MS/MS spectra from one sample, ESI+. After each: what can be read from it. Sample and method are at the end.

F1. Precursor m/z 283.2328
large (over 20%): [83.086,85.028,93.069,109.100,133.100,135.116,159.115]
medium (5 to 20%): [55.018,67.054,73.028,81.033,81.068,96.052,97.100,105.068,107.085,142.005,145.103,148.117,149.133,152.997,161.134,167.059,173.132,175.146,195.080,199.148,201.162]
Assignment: By mass alone: 83.086 C6H11+, 73.028 C3H5O2+, 67.054 C5H7+, 55.018 C3H3O+. Formula: undetermined. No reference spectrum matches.

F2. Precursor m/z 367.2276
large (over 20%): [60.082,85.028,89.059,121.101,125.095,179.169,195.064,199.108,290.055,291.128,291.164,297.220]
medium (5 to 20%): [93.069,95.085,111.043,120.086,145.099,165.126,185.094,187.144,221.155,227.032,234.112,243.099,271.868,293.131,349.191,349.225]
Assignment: By mass alone: 121.101 C9H13+, 95.085 C7H11+, 89.059 C4H9O2+, 85.028 C4H5O2+. Commonly read as 89.059 (polyethylene glycol unit), 85.028 (the acylcarnitine marker), though other structures fit. Formula: undetermined. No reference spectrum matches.

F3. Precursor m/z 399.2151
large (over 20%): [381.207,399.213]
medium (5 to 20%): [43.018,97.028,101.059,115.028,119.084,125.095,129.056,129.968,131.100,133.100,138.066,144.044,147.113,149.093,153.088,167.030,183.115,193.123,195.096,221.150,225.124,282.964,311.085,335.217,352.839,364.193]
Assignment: By mass alone: 138.066 C6H8N3O+, 133.100 C10H13+, 97.028 C5H5O2+, 43.018 C2H3O+. Formula: undetermined. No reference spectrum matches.

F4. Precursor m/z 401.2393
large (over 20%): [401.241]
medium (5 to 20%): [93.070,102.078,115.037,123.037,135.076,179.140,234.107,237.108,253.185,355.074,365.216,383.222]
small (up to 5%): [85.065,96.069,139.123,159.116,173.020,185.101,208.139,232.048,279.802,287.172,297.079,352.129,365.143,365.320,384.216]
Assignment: By mass alone: 139.123 C8H15N2+, 93.070 C7H9+, 85.065 C5H9O+. Formula: undetermined. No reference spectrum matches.

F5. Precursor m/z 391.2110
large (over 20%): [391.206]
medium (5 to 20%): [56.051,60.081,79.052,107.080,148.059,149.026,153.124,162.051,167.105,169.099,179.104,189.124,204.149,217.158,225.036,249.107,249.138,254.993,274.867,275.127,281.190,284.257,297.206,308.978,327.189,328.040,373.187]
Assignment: By mass alone: 60.081 C3H10N+. Formula: undetermined. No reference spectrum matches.

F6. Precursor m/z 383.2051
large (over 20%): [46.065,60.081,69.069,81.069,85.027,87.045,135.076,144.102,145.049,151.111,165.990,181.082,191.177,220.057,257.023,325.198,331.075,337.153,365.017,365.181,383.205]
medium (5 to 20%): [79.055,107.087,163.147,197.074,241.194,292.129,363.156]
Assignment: By mass alone: 163.147 C12H19+, 144.102 C7H14NO2+, 87.045 C4H7O2+, 79.055 C6H7+, 60.081 C3H10N+, 46.065 C2H8N+. Formula: undetermined. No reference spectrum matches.

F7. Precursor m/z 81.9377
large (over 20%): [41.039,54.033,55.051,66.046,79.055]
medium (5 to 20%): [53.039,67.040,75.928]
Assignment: Formula: undetermined. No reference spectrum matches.

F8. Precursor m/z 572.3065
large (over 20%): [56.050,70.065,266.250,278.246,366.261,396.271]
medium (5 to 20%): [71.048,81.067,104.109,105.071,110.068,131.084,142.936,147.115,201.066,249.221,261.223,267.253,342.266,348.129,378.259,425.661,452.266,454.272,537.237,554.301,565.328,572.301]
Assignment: By mass alone: 70.065 C4H8N+, 56.050 C3H6N+. Commonly read as 70.065 (proline immonium), though other structures fit. Formula: undetermined. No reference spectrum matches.

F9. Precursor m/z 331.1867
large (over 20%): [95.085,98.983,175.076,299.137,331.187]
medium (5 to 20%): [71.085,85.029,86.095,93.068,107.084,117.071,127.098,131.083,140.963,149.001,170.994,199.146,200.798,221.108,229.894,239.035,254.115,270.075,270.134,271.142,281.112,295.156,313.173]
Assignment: Losses from the precursor: C5H8O4 to 199.146. By mass alone: 127.098 C5H11N4+, 95.085 C7H11+, 85.029 C4H5O2+, 71.085 C5H11+. Formula: undetermined. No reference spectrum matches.

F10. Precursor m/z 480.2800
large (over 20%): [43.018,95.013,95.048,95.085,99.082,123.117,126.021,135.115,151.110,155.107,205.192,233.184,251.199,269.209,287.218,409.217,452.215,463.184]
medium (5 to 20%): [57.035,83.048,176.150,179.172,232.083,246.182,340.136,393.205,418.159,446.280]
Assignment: By mass alone: 155.107 C9H15O2+, 123.117 C9H15+, 95.085 C7H11+, 95.013 C5H3O2+, 43.018 C2H3O+. Formula: undetermined. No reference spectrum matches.

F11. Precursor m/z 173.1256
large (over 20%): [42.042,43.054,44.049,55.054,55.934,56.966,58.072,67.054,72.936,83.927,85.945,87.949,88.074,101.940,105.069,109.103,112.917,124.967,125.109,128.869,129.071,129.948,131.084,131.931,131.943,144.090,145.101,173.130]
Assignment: Formula: undetermined. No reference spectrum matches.

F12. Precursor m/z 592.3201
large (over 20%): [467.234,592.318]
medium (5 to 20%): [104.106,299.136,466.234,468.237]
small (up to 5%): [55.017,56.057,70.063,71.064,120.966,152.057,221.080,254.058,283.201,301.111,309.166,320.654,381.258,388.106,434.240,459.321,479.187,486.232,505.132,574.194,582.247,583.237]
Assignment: By mass alone: 104.106 C5H14NO+, 55.017 C3H3O+. Formula: undetermined. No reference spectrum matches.

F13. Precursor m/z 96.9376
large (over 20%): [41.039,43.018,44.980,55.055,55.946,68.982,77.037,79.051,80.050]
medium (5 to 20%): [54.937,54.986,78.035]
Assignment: Formula: undetermined. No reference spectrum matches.

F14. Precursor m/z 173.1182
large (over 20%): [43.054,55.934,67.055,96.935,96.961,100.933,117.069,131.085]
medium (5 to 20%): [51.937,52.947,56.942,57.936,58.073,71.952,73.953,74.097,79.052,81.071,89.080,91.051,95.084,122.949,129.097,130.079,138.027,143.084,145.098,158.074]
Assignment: By mass alone: 131.085 C10H11+, 117.069 C9H9+, 67.055 C5H7+, 43.054 C3H7+. Formula: undetermined. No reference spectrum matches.

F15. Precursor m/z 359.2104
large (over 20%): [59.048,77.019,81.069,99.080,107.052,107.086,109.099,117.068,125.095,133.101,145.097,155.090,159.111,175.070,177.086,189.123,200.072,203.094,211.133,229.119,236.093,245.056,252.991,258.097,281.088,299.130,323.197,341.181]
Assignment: By mass alone: 133.101 C10H13+, 107.086 C8H11+, 81.069 C6H9+, 59.048 C3H7O+. Candidate ion formulas, none certain: C16H31N4O3S+, score 0.12. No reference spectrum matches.

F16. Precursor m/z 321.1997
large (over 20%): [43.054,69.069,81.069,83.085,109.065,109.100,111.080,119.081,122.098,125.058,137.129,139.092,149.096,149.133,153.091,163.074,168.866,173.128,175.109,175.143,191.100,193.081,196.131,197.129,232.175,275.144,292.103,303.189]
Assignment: Losses from the precursor: H2O to 303.189, C6H10O4 to 175.143. By mass alone: 119.081 C4H11N2O2+, 109.065 C7H9O+, 83.085 C6H11+, 43.054 C3H7+. Formula: undetermined. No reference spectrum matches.

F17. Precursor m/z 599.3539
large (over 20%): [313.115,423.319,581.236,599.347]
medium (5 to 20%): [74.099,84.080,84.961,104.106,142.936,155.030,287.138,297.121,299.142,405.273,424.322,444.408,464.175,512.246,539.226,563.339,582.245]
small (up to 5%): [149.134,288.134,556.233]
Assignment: By mass alone: 104.106 C5H14NO+, 84.080 C5H10N+. Formula: undetermined. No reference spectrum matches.

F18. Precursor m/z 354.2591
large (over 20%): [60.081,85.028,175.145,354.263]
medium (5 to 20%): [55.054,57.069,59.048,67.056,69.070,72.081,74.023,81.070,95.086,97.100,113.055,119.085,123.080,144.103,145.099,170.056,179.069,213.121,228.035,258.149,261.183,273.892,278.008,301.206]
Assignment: By mass alone: 123.080 C8H11O+, 119.085 C9H11+, 95.086 C7H11+, 85.028 C4H5O2+, 81.070 C6H9+, 74.023 C2H4NO2+, 72.081 C4H10N+, 69.070 C5H9+, 60.081 C3H10N+, 59.048 C3H7O+, 57.069 C4H9+, 55.054 C4H7+. Commonly read as 85.028 (the acylcarnitine marker), though other structures fit. Formula: undetermined. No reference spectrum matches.

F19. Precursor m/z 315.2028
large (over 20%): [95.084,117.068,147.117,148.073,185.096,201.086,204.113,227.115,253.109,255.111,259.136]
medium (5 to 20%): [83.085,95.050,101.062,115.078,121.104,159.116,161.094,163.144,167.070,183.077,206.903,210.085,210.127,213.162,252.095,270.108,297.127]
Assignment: By mass alone: 159.116 C12H15+, 83.085 C6H11+. Formula: undetermined. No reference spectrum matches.

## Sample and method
Sample origin: Homo sapiens
Instrument: 6545 Q-TOF LC/MS
Project: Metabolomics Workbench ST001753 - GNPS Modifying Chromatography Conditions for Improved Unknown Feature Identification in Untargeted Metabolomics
